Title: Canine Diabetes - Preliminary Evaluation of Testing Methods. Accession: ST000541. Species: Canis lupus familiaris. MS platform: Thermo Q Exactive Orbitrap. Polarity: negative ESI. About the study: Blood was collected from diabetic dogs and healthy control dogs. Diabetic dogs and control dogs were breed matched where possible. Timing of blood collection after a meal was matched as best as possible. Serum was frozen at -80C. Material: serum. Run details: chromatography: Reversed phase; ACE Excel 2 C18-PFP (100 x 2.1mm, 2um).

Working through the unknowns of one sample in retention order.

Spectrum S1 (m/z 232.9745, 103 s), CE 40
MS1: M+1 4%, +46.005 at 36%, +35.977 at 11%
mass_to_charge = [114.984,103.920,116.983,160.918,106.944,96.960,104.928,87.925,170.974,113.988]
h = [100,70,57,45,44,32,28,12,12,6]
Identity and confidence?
Likely inorganic or metal-containing ion.

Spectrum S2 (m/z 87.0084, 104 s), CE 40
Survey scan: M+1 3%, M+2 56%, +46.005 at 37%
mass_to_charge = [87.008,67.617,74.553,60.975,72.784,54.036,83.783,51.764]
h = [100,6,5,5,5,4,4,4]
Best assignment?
Best ion formula, uncertain: C3H3O3-. This ion alone may not settle the call.

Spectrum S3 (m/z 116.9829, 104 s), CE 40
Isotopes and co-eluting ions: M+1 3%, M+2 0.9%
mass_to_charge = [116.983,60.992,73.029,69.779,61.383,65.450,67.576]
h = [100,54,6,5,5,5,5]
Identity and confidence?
Likely formula C3H2O5 ([M-H]-, ion C3HO5-). Likely class: Carboxylic acids and derivatives.
Structure candidates for C3H2O5 [M-H]-, most likely first: 12% O=C1OC(=O)C(O)O1 (in silico); 11% carboxy 2-oxoacetate, O=CC(=O)OC(=O)O; 77% none of these
Annotated peaks: 60.992 CHO3- (loss of C2O2); 116.983 C3HO5- (precursor)

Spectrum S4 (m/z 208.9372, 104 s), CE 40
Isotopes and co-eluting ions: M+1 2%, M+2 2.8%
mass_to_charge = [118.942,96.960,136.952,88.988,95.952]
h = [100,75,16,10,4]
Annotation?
Likely inorganic or metal-containing ion.

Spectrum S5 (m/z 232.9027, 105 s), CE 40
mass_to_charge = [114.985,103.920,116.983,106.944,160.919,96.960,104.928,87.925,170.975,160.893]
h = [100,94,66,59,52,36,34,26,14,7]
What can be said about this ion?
Likely inorganic or metal-containing ion. The spectrum may be mixed.

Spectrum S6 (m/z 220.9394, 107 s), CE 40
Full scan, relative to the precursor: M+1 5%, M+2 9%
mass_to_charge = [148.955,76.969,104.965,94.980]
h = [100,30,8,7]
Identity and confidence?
Likely inorganic or metal-containing ion.

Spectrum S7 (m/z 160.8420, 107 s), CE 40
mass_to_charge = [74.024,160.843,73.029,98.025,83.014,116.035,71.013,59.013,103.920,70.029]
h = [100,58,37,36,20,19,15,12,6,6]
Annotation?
Formula: undetermined. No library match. The spectrum may be mixed.

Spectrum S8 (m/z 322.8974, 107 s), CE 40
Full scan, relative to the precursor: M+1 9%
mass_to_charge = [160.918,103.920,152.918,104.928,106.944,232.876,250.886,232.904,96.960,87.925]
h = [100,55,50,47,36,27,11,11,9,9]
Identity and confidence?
Likely inorganic or metal-containing ion.

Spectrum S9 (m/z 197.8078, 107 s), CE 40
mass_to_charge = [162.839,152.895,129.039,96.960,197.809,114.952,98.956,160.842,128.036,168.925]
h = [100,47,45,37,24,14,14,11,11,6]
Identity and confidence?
Likely inorganic or metal-containing ion.

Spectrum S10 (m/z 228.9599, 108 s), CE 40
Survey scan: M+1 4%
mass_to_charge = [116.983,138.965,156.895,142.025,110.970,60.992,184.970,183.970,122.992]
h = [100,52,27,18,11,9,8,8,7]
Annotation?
Likely inorganic or metal-containing ion.

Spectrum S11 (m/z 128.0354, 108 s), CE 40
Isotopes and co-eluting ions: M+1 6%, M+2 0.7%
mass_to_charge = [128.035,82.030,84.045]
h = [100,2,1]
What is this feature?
Ion formula C5H6NO3-; adduct and structure open. Likely class: Carboxylic acids and derivatives.
Annotated peaks: 82.030 C4H4NO- (loss of CH2O2); 84.045 C4H6NO- (loss of CO2); 128.035 C5H6NO3- (precursor)

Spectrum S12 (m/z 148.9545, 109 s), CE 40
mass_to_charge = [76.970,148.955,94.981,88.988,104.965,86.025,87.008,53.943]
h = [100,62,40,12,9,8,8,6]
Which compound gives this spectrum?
Likely inorganic or metal-containing ion.

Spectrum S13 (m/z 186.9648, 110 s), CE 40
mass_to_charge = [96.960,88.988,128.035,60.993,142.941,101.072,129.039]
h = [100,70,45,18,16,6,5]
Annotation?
Losses from the precursor: H3PO4 to 88.988. Formula: undetermined. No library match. The spectrum may be mixed.

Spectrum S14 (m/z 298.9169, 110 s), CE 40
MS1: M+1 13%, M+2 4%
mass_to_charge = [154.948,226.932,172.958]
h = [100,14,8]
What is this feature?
Likely inorganic or metal-containing ion.

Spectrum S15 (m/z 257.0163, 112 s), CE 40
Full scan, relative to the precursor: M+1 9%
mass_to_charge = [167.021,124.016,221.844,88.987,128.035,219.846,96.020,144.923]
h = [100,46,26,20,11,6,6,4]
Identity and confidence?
Best ion formula, uncertain: C7H5N4O7-.
Annotated peaks: 88.987 C2HO4-; 96.020 C3H2N3O-; 124.016 C4H2N3O2-; 167.021 C5H3N4O3- (loss of C2H2O4)

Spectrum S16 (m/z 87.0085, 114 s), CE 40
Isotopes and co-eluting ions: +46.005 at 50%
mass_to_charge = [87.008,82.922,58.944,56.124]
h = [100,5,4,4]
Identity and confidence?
Best ion formula, uncertain: C3H3O3-. This ion alone may not settle the call.

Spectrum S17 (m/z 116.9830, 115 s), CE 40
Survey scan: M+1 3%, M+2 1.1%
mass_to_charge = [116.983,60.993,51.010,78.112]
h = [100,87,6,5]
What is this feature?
Likely formula C3H2O5 ([M-H]-, ion C3HO5-). Likely class: Carboxylic acids and derivatives.
Structure candidates for C3H2O5 [M-H]-, most likely first: 25% Mesoxalic acid, O=C(O)C(=O)C(=O)O; 75% none of these
Annotated peaks: 60.993 CHO3- (loss of C2O2); 116.983 C3HO5- (precursor)

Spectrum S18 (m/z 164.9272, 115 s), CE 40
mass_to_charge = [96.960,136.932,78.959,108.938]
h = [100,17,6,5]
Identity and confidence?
Likely inorganic or metal-containing ion. The spectrum may be mixed.

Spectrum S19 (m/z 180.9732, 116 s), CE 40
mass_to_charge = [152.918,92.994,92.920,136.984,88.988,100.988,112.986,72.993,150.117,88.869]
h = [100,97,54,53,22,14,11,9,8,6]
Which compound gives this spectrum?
Likely inorganic or metal-containing ion. The spectrum may be mixed.

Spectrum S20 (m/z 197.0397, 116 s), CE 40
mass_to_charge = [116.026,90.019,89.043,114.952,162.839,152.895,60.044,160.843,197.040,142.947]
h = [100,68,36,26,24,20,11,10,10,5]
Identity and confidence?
Likely inorganic or metal-containing ion.

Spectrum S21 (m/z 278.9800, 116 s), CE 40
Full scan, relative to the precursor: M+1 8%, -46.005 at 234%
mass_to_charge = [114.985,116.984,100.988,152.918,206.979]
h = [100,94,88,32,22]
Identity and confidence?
Likely inorganic or metal-containing ion.

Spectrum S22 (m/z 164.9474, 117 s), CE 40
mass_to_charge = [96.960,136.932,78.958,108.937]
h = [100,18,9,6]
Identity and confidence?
Likely inorganic or metal-containing ion. The spectrum may be mixed.

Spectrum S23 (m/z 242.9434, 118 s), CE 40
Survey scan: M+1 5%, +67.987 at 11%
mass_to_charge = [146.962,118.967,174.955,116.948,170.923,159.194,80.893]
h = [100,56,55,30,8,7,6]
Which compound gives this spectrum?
Likely inorganic or metal-containing ion.

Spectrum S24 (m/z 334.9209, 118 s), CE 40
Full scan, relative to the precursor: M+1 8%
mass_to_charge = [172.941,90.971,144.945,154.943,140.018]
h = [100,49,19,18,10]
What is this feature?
Likely inorganic or metal-containing ion.

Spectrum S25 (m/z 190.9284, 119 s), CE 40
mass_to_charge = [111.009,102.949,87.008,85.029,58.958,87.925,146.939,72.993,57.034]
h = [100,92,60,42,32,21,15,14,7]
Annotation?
Likely inorganic or metal-containing ion. The spectrum may be mixed.

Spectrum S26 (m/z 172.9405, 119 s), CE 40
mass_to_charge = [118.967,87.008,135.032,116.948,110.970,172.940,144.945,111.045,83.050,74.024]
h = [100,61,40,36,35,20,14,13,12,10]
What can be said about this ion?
Likely inorganic or metal-containing ion. This scan alone may not settle the call. The spectrum may be mixed.

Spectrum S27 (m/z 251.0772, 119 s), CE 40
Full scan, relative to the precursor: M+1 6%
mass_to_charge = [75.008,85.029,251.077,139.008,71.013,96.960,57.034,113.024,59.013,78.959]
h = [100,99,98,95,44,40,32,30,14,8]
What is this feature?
Best ion formula, uncertain: C9H15O8-.
Structure candidates for C9H16O8 [M-H]-, most likely first: 17% COC1OC(COCC(=O)O)C(O)C(O)C1O; 5% 2,3,4,5-tetrahydroxy-6-oxo-6-propan-2-yloxyhexanoic acid, CC(C)OC(=O)C(O)C(O)C(O)C(O)C(=O)O; 4% COC1OC(CO)C(O)C(OCC(=O)O)C1O; 74% none of these
Annotated peaks: 57.034 C3H5O-; 59.013 C2H3O2-; 71.013 C3H3O2-; 75.008 C2H3O3-; 85.029 C4H5O2-; 113.024 C5H5O3-; 251.077 C9H15O8- (precursor)

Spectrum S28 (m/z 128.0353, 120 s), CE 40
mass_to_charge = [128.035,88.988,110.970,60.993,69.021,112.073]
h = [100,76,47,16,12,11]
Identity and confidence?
Ion formula C5H6NO3-; adduct and structure open. Some main peaks are unassigned, so the spectrum may be mixed.

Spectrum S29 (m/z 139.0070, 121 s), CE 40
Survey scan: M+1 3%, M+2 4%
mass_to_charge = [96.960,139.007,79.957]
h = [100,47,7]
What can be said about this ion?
Likely formula C3H8O4S ([M-H]-, ion C3H7O4S-).
Structure candidates for C3H8O4S [M-H]-, most likely first: 24% propan-2-yl hydrogen sulfate, CC(C)OS(=O)(=O)O; 21% propyl hydrogen sulfate, CCCOS(=O)(=O)O; 5% 2-hydroxypropane-1-sulfonic acid, CC(O)CS(=O)(=O)O; 50% none of these
Annotated peaks: 96.960 HO4S- (loss of C3H6); 139.007 C3H7O4S- (precursor)

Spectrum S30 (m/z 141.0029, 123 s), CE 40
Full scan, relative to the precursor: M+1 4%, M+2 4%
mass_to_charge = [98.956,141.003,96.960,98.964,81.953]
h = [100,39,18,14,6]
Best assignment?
Likely inorganic or metal-containing ion.
